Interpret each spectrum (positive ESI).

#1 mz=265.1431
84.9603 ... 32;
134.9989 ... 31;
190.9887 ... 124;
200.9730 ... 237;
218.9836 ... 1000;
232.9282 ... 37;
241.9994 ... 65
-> The ion is C15H21O4+. This scan alone may not settle the call. Some main peaks are unassigned, so the spectrum may be mixed. It comes off at 0.5 min.

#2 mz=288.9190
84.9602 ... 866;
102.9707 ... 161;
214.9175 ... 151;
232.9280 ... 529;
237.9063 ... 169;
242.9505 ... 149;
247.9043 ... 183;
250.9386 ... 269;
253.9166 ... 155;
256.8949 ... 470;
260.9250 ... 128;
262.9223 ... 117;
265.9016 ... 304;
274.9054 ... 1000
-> Reads as inorganic or metal-containing ion. This scan alone may not settle the call. Confidence 0.56. It comes off at 0.5 min.

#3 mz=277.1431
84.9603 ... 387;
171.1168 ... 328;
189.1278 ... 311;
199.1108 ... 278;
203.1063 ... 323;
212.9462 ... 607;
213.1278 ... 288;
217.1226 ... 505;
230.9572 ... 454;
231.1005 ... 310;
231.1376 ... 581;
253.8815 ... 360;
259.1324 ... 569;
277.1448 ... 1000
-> The ion is C16H21O4+. This scan alone may not settle the call. Confidence 0.93. It comes off at 0.5 min.
Fragment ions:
- 171.1168 = C13H15+
- 189.1278 = C13H17O+ (loss of C3H4O3)
- 213.1278 = C15H17O+ (loss of CH2O2 + H2O)
- 217.1226 = C14H17O2+ (loss of C2H4O2)
- 277.1448 = precursor

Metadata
Source given for the study: environmental samples
Acquired on: Q Exactive
Preparation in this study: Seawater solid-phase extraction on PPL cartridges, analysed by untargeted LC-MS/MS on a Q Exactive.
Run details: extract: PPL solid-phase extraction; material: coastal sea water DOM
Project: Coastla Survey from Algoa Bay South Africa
